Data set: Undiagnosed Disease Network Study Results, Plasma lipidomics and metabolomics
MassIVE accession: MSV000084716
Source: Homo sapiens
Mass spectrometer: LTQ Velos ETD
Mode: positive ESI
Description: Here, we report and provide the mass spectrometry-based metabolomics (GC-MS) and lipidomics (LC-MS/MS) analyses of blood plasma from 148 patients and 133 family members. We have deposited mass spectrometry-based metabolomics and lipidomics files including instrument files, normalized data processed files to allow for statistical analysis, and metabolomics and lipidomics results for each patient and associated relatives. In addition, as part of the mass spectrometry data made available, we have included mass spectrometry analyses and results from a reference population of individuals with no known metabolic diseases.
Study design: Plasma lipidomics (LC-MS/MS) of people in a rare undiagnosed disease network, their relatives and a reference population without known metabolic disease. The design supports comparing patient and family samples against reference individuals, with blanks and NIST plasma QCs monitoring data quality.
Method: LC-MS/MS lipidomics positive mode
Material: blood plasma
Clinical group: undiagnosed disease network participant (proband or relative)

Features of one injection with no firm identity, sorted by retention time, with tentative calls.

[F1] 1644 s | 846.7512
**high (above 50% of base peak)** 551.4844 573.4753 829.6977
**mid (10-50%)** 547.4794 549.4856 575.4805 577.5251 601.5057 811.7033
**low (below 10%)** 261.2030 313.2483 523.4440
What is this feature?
Tentative composition C53H100NO6+. A better scan would help confirm this. Some main peaks are unassigned, so the spectrum may be mixed.

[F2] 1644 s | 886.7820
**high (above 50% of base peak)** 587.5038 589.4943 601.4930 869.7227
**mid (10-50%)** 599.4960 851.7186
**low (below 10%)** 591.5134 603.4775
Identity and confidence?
Ion formula C56H104NO6+; adduct and structure open. A better scan would help confirm this. Some main peaks are unassigned, so the spectrum may be mixed.

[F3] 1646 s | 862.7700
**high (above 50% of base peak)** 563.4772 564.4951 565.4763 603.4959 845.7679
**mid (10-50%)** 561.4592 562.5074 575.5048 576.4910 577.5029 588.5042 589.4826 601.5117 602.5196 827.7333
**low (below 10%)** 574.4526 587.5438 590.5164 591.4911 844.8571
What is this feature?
Tentative composition C54H102NO6+. The selected precursor is its M+2 isotope peak.

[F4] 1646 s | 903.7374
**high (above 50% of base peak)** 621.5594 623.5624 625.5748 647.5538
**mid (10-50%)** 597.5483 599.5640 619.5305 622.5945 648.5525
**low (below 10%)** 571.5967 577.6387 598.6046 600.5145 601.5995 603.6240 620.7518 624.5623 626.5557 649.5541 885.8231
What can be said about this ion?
C57H100NaO6+; most likely C57H100O6 as [M+Na]+. No structure assigned. Class: Glycerolipids. A better scan would help confirm this. Estimated probability 0.90.
Assigned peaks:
- m/z 619.5305 C39H71O5+
- m/z 623.5624 C39H75O5+
- m/z 625.5748 C39H77O5+

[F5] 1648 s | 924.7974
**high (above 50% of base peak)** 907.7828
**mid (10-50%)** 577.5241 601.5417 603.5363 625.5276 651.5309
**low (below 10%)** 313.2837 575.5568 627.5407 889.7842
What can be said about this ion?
Ion formula C59H106NO6+; adduct and structure open. Class: Glycerolipids. A better scan would help confirm this. Estimated probability 0.98.
Assigned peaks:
- m/z 651.5309 C43H71O4+

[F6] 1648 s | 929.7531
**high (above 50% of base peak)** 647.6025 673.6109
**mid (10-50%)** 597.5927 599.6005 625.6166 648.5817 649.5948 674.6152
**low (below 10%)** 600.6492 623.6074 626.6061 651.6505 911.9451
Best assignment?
Ion formula C59H102NaO6+; adduct and structure open. A better scan would help confirm this.

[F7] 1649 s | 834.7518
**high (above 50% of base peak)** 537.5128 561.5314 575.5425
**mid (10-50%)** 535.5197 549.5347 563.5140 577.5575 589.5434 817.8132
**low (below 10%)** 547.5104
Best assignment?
Ion formula C52H100NO6+; adduct and structure open. A better scan would help confirm this.

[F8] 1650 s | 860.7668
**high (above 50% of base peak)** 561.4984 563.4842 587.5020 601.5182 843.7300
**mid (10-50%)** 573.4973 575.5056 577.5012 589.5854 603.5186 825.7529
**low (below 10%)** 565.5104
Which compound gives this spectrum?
Ion formula C54H102NO6+; adduct and structure open.

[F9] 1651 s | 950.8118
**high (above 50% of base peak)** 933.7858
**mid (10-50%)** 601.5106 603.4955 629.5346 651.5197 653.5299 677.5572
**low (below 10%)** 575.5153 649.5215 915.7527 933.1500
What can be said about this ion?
Tentative composition C61H108NO6+. Class: Glycerolipids. Estimated probability 0.90.
Assigned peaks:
- m/z 575.5153 C41H67O+
- m/z 603.4955 C38H67O5+
- m/z 629.5346 C40H71NO4+•
- m/z 651.5197 C42H69NO4+•
- m/z 677.5572 C41H75NO6+•
- m/z 933.7858 C61H105O6+ loss of NH3

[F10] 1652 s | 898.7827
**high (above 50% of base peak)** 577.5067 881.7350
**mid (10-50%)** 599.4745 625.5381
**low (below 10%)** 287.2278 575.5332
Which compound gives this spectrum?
Tentative composition C57H104NO6+. Estimated probability 0.64.
Assigned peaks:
- m/z 577.5067 C36H67NO4+•
- m/z 625.5381 C38H73O6+

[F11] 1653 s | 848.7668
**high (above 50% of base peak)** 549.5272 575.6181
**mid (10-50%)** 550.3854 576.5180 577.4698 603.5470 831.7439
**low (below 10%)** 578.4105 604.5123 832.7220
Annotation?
Tentative composition C53H102NO6+. A better scan would help confirm this.

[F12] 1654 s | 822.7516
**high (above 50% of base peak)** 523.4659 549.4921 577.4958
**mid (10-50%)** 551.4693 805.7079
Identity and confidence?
Ion formula C51H100NO6+; adduct and structure open. Some main peaks are unassigned, so the spectrum may be mixed.

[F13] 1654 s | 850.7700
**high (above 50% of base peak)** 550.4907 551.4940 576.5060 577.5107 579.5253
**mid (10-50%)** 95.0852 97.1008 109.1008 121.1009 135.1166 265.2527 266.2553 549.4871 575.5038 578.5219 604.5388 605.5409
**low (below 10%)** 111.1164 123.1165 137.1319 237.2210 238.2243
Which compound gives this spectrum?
Tentative composition C53H102NO6+. The selected precursor is its M+2 isotope peak.

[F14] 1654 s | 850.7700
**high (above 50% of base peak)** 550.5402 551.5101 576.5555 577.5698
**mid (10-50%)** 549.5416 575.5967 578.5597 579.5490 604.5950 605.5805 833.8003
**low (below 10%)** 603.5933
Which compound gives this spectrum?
Tentative composition C53H102NO6+. The selected precursor is its M+2 isotope peak.

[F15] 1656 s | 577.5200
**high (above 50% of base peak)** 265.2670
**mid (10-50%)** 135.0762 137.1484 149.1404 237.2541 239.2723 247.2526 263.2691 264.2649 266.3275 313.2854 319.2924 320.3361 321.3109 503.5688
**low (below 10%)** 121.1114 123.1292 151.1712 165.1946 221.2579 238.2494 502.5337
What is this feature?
Ion formula C37H69O4+; adduct and structure open. A better scan would help confirm this.

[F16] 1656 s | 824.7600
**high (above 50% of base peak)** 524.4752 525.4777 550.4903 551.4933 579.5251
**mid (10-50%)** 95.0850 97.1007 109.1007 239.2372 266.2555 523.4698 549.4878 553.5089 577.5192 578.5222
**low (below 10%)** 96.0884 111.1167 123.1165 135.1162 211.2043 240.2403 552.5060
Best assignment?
Tentative composition C51H100NO6+. The selected precursor is its M+2 isotope peak.

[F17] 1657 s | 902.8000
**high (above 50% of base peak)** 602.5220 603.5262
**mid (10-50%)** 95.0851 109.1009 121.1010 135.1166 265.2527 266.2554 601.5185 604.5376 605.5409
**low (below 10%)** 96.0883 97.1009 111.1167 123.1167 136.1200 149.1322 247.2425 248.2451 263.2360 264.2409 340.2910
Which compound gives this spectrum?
Fragments with one fitting formula: 149.1322 C11H17+, 135.1166 C10H15+, 123.1167 C9H15+, 121.1010 C9H13+, 111.1167 C8H15+, 109.1009 C8H13+, 97.1009 C7H13+, 95.0851 C7H11+.

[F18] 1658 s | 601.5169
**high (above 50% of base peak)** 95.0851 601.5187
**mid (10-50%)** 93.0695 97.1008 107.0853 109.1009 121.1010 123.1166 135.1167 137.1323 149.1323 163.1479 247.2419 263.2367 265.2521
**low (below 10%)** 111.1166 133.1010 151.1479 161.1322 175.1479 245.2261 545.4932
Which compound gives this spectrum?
Tentative composition C39H69O4+. Estimated probability 0.85.
Assigned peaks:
- m/z 93.0695 C7H9+
- m/z 95.0851 C7H11+
- m/z 97.1008 C7H13+
- m/z 107.0853 C8H11+
- m/z 109.1009 C8H13+
- m/z 111.1166 C8H15+
- m/z 121.1010 C9H13+
- m/z 123.1166 C9H15+
- m/z 133.1010 C10H13+
- m/z 135.1167 C10H15+
- m/z 137.1323 C10H17+
- m/z 149.1323 C11H17+
- m/z 151.1479 C11H19+
- m/z 161.1322 C12H17+
- m/z 163.1479 C12H19+
- m/z 175.1479 C13H19+
- m/z 245.2261 C18H29+
- m/z 247.2419 C18H31+
- m/z 263.2367 C18H31O+
- m/z 265.2521 C18H33O+
- m/z 545.4932 C36H65O3+ loss of C3H4O
- m/z 601.5187 C39H69O4+ (precursor)

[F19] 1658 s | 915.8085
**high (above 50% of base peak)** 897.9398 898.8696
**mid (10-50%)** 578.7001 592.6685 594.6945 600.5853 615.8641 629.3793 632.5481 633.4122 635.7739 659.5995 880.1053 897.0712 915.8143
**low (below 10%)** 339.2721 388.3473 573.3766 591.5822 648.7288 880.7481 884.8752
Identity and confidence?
Tentative composition C57H107N2O6+. Another ion of the same compound would help confirm this. Some main peaks are unassigned, so the spectrum may be mixed.

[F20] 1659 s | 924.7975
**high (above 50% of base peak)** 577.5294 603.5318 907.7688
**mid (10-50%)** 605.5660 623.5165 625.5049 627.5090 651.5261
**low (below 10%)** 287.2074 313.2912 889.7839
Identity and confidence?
Ion formula C59H106NO6+; adduct and structure open.

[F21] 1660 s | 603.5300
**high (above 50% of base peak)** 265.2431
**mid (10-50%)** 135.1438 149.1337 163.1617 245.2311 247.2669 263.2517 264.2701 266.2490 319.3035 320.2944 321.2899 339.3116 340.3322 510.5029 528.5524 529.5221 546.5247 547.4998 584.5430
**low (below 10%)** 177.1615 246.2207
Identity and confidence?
Tentative composition C39H71O4+. A better scan would help confirm this. Some main peaks are unassigned, so the spectrum may be mixed.

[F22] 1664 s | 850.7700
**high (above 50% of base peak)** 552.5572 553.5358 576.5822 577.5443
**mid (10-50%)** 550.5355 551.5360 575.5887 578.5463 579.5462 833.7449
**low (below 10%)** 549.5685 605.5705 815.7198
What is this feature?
Tentative composition C53H102NO6+. The selected precursor is its M+2 isotope peak.
